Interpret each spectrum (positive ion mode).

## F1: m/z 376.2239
69.0704 10 C5H9+
70.0658 6 C4H8N+
72.0813 4 C4H10N+
74.0969 12 C4H12N+
86.0968 10 C5H12N+
91.0547 10 C7H7+
106.0657 44 C7H8N+
118.0654 34 C8H8N+
130.0647 6 C9H8N+
144.0436 7
174.1279 100 C12H16N+
217.1336 32 C13H17N2O+ (C7H13NO3 lost)
231.1494 44 C14H19N2O+ (C6H11NO3 lost)
245.0918 8 C13H13N2O3+ (C7H17NO lost)
246.1127 6 C14H16NO3+ (C6H14N2O lost)
259.1451 20 C15H19N2O2+ (C5H11NO2 lost)
263.1391 81 C14H19N2O3+ (C6H11NO lost)
376.2221 7 C20H30N3O4+ precursor
Interpretation: Best ion formula, uncertain: C20H30N3O4+. Likely class: Carboxylic acids and derivatives. It comes off at 161 s.

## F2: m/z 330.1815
60.0815 13 C3H10N+
70.0658 17 C4H8N+
74.0971 3
91.0547 100 C7H7+
215.1178 21 C13H15N2O+ (C5H9NO2 lost)
243.1125 12 C14H15N2O2+ (C4H9NO lost)
330.1816 45 C18H24N3O3+ precursor
Interpretation: Best ion formula, uncertain: C18H24N3O3+. It comes off at 157 s.

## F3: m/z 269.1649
57.0706 14 C4H9+
74.0971 100 C4H12N+ (C13H9NO lost)
105.0703 20 C8H9+ (C9H12N2O lost)
120.0811 76 C8H10N+ (C9H11NO lost)
122.0968 20 C8H12N+ (C9H9NO lost)
144.0441 6 C9H6NO+ (C8H15N lost)
196.1325 5
219.8862 5
223.0863 3
241.1332 6 C15H17N2O+ (C2H4 lost)
251.1185 4
269.1645 5 C17H21N2O+ precursor
Interpretation: C17H21N2O+; most likely C17H20N2O as [M+H]+. No structure assigned. It comes off at 154 s.

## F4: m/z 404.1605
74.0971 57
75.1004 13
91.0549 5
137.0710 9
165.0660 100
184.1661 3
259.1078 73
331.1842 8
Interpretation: By mass alone: 137.0710 C7H9N2O+, 91.0549 C7H7+. It comes off at 156 s.

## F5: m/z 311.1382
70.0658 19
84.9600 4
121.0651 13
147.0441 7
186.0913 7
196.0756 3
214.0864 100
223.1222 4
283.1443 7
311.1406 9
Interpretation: Tentative formulas, best first: C10H23N4O5S+ (78% of fragment height). By mass alone: 121.0651 C8H9O+, 70.0658 C4H8N+. Often a marker: 70.0658 (proline immonium); isomers are possible. It comes off at 144 s.

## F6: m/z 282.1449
58.0659 7 C3H8N+
85.0402 10 C3H5N2O+ (C10H15NO3 lost)
86.0607 30 C4H8NO+ (C9H12N2O3 lost)
98.0969 4 C6H12N+ (C7H8N2O4 lost)
141.1024 100 C7H13N2O+ (C6H7NO3 lost)
169.0972 7 C8H13N2O2+ (C5H7NO2 lost)
187.1080 48 C8H15N2O3+ (C5H5NO lost)
197.0923 7 C9H13N2O3+ (C4H7NO lost)
Interpretation: C13H20N3O4+; most likely C13H19N3O4 as [M+H]+. No structure assigned. It comes off at 147 s.
Chance of each structure for C13H19N3O4 [M+H]+: CC(C)CC1NC(=O)N(CC(=O)N2CCCC2=O)C1=O (in silico) 16% | other 84%

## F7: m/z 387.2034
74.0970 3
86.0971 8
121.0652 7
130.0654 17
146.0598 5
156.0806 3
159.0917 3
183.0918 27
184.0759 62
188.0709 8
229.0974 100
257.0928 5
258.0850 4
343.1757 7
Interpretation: Tentative formulas, best first: C20H27N4O4+ (76% of fragment height). By mass alone: 130.0654 C9H8N+, 121.0652 C8H9O+. Often a marker: 130.0654 (indole methylene); isomers are possible. It comes off at 155 s.

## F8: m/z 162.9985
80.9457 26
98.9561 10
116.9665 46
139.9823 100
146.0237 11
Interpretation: Reads as inorganic or metal-containing ion. It comes off at 154 s.

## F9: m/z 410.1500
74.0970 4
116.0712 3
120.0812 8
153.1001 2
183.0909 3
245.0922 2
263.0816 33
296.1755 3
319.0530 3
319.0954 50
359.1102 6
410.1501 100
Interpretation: Tentative formulas, best first: C25H20N3O3+ (63% of fragment height). If right, neutral C25H19N3O3, [M+H]+. Under C25H20N3O3+: main product ions: 263.0816 C16H11N2O2+, 245.0922 C13H13N2O3+, 120.0812 C8H10N+, 116.0712 C5H10NO2+. It comes off at 153 s.

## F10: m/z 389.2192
74.0971 26 C4H12N+
86.0969 6 C5H12N+
130.0653 46 C9H8N+
181.1339 10 C10H17N2O+
209.1286 100 C11H17N2O2+ (C9H12N2O2 lost)
242.0924 4
Interpretation: Best ion formula, uncertain: C20H29N4O4+. It comes off at 150 s.
Chance of each structure for C20H28N4O4 [M+H]+: Ilomastat, CNC(=O)C(Cc1c[nH]c2ccccc12)NC(=O)C(CC(=O)NO)CC(C)C 30% | other 70%

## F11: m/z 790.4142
70.0658 100 C4H8N+
74.0971 4
120.0811 22 C8H10N+
127.0870 14 C6H11N2O+
136.0758 26 C8H10NO+
155.0818 31 C7H11N2O2+
217.1333 7 C13H17N2O+
229.1548 64 C11H21N2O3+
233.1298 16 C13H17N2O2+
245.1283 5 C14H17N2O2+
261.1240 15 C14H17N2O3+
270.1446 4
286.1759 17 C13H24N3O4+
337.2249 6 C17H29N4O3+
383.2288 38
390.1812 6 C23H24N3O3+
408.1890 5 C18H26N5O6+
530.2969 4
Interpretation: Tentatively CCC(C)C(NC(=O)C1CCCN1C(=O)CNC(=O)C1CCCN1C(=O)C(Cc1ccccc1)NC(=O)C1CCCN1C(=O)C(N)Cc1ccc(O)cc1)C(=O)O or a related isomer (C41H55N7O9, [M+H]+). It comes off at 153 s.
Chance of each structure for C41H55N7O9 [M+H]+: CCC(C)C(NC(=O)C1CCCN1C(=O)CNC(=O)C1CCCN1C(=O)C(Cc1ccccc1)NC(=O)C1CCCN1C(=O)C(N)Cc1ccc(O)cc1)C(=O)O 69% | CC(C)CC(NC(=O)C1CCCN1C(=O)CNC(=O)C1CCCN1C(=O)C(Cc1ccccc1)NC(=O)C1CCCN1C(=O)C(N)Cc1ccc(O)cc1)C(=O)O (in silico) 3% | other 28%

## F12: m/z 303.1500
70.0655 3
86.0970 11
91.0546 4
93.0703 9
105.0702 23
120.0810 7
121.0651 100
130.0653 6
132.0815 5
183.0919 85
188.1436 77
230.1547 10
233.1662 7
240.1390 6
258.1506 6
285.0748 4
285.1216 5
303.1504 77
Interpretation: By mass alone: 132.0815 C9H10N+, 130.0653 C9H8N+, 121.0651 C8H9O+, 120.0810 C8H10N+, 105.0702 C8H9+, 93.0703 C7H9+, 86.0970 C5H12N+. It comes off at 149 s.

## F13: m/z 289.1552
74.0968 3
86.0970 12 C5H12N+
91.0548 100 C7H7+ (C9H14N2O3 lost)
120.0809 7 C8H10N+ (C8H11NO3 lost)
126.0552 14 C6H8NO2+ (C10H13NO lost)
130.0653 45 C9H8N+ (C7H13NO3 lost)
158.0602 32 C10H8NO+ (C6H13NO2 lost)
158.0969 4
176.0703 4 C10H10NO2+ (C6H11NO lost)
195.0910 3
204.0801 4
204.1021 61 C12H14NO2+ (C4H7NO lost)
243.1490 21 C15H19N2O+ (CH2O2 lost)
261.1035 8
271.0868 3
Interpretation: C16H21N2O3+; most likely C16H20N2O3 as [M+H]+. No structure assigned. It comes off at 156 s.

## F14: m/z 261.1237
70.0658 72 C4H8N+ (C10H9NO3 lost)
72.0449 5 C3H6NO+ (C11H11NO2 lost)
86.0970 27 C5H12N+ (C9H5NO3 lost)
91.0548 4 C7H7+ (C7H10N2O3 lost)
98.0606 24 C5H8NO+ (C9H9NO2 lost)
105.0704 5 C8H9+ (C6H8N2O3 lost)
107.0496 25 C7H7O+ (C7H10N2O2 lost)
114.0917 9 C6H12NO+ (C8H5NO2 lost)
120.0810 100 C8H10N+ (C6H7NO3 lost)
136.0758 81 C8H10NO+ (C6H7NO2 lost)
147.0443 5 C9H7O2+ (C5H10N2O lost)
154.0740 7
155.0817 15 C7H11N2O2+ (C7H6O lost)
188.1435 16
216.1385 12
233.1282 6 C13H17N2O2+ (CO lost)
233.1652 7
261.1234 36 C14H17N2O3+ precursor
Interpretation: Likely cyclo(tyrosyl-prolyl), O=C1NC(Cc2ccc(O)cc2)C(=O)N2CCCC12 or a close isomer (C14H16N2O3, [M+H]+). Likely class: Carboxylic acids and derivatives. It comes off at 153 s.
Chance of each structure for C14H16N2O3 [M+H]+: cyclo(tyrosyl-prolyl), O=C1NC(Cc2ccc(O)cc2)C(=O)N2CCCC12 90% | O=C1NC2CCCN(C2=O)C1Cc1ccc(O)cc1 6% | other 4%

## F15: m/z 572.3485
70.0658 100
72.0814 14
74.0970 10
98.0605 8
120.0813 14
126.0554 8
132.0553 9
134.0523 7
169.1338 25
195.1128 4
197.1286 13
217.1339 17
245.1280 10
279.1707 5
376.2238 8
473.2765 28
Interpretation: By mass alone: 169.1338 C9H17N2O+, 126.0554 C6H8NO2+, 120.0813 C8H10N+, 98.0605 C5H8NO+, 74.0970 C4H12N+, 72.0814 C4H10N+. It comes off at 149 s.

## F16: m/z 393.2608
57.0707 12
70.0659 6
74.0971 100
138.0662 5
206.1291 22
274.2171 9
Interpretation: By mass alone: 74.0971 C4H12N+. It comes off at 153 s.

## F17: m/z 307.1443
130.0653 7 C9H8N+ (C10H11NO2 lost)
144.0809 5 C10H10N+ (C9H9NO2 lost)
146.0603 5 C9H8NO+ (C10H11NO lost)
164.0456 5
180.0405 15
188.0707 7 C11H10NO2+ (C8H9N lost)
208.0353 6
230.0965 25 C17H12N+ (C2H7NO2 lost)
234.1278 17 C17H16N+ (C2H3NO2 lost)
244.1121 100 C18H14N+ (CH5NO2 lost)
261.0769 7
272.1069 7 C19H14NO+ (H2O + NH3 lost)
290.1176 38 C19H16NO2+ (NH3 lost)
Interpretation: Tentatively O=C(O)C1Cc2c([nH]c3ccccc23)C(Cc2ccccc2)N1 (C19H18N2O2, [M+H]+). It comes off at 152 s.
Chance of each structure for C19H18N2O2 [M+H]+: O=C(O)C1Cc2c([nH]c3ccccc23)C(Cc2ccccc2)N1 70% | other 30%

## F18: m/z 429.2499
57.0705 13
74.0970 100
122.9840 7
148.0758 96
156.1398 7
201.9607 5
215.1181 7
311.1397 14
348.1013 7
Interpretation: Tentative formulas, best first: C23H33N4O4+ (65% of fragment height). If right, neutral C23H32N4O4, [M+H]+. Under C23H33N4O4+: peaks explained: 311.1397 C18H19N2O3+, 215.1181 C13H15N2O+, 148.0758 C9H10NO+, 74.0970 C4H12N+, 57.0705 C4H9+. It comes off at 148 s.

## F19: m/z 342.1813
70.0658 38 C4H8N+
74.0972 5 C4H12N+
86.0972 5 C5H12N+
134.0600 10 C8H8NO+
161.0721 5 C9H9N2O+ (C10H15NO2 lost)
179.0822 5 C9H11N2O2+ (C10H13NO lost)
181.1341 10 C10H17N2O+ (C9H7NO2 lost)
183.0921 47 C12H11N2+ (C7H13NO3 lost)
183.1125 4 C9H15N2O2+ (C10H9NO lost)
197.0924 7 C9H13N2O3+ (C10H11N lost)
211.0874 6 C13H11N2O+ (C6H13NO2 lost)
217.1339 44 C13H17N2O+ (C6H7NO2 lost)
218.7764 5
245.1287 19 C14H17N2O2+ (C5H7NO lost)
283.1099 5
285.1121 5
296.1768 5 C18H22N3O+ (CH2O2 lost)
342.1827 100 C19H24N3O3+ precursor
Interpretation: C19H24N3O3+; most likely C19H23N3O3 as [M+H]+. No structure assigned. It comes off at 159 s.

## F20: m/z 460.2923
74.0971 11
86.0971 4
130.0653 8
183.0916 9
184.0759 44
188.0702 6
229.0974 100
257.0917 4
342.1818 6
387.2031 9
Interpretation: By mass alone: 130.0653 C9H8N+. It comes off at 156 s.

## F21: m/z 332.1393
74.0970 20
103.0546 17 C8H7+
130.0652 67 C9H8N+
154.0651 23 C11H8N+ (C9H10N2O2 lost)
171.0920 69 C11H11N2+ (C9H7NO2 lost)
183.0791 23 C11H9N3+•
184.0876 77 C11H10N3+ (C9H8O2 lost)
201.1022 56 C12H13N2O+ (C8H5NO lost)
219.1948 20
229.0966 19
235.1522 19
245.1066 16
246.1241 96
257.1078 63 C18H13N2+ (C2H5NO2 lost)
258.1157 68 C18H14N2+•
259.1229 57 C18H15N2+ (C2H3NO2 lost)
314.1499 38
332.1398 100 C20H18N3O2+ precursor
Interpretation: Best ion formula, uncertain: C20H18N3O2+. Another ion of the same compound would help confirm this. It comes off at 154 s.

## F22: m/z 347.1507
146.0239 4
183.0918 3
185.1076 97 C12H13N2+ (C8H6N2O2 lost)
219.1627 6
329.1398 19 C20H17N4O+ (H2O lost)
347.1502 100 C20H19N4O2+ precursor
Interpretation: Best ion formula, uncertain: C20H19N4O2+. It comes off at 160 s.

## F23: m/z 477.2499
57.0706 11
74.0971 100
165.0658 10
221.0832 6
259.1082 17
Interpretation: Tentative formulas, best first: C27H33N4O4+ (69% of fragment height). By mass alone: 165.0658 C8H9N2O2+, 74.0971 C4H12N+. It comes off at 157 s.

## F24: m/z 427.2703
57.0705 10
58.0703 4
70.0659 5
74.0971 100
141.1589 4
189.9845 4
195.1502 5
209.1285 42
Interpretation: Tentative formulas, best first: C24H35N4O3+ (54% of fragment height). By mass alone: 74.0971 C4H12N+. It comes off at 145 s.

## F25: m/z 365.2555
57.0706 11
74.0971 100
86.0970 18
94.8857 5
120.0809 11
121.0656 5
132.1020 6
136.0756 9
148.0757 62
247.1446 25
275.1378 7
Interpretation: By mass alone: 148.0757 C9H10NO+, 136.0756 C8H10NO+, 132.1020 C6H14NO2+, 120.0809 C8H10N+, 86.0970 C5H12N+. Often a marker: 86.0970 (leucine or isoleucine immonium); isomers are possible. It comes off at 160 s.

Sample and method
Source: Bacillus subtilis
Treatment: untreated control
Data set: ChemProp2-Xenobiotic Metabolism
MassIVE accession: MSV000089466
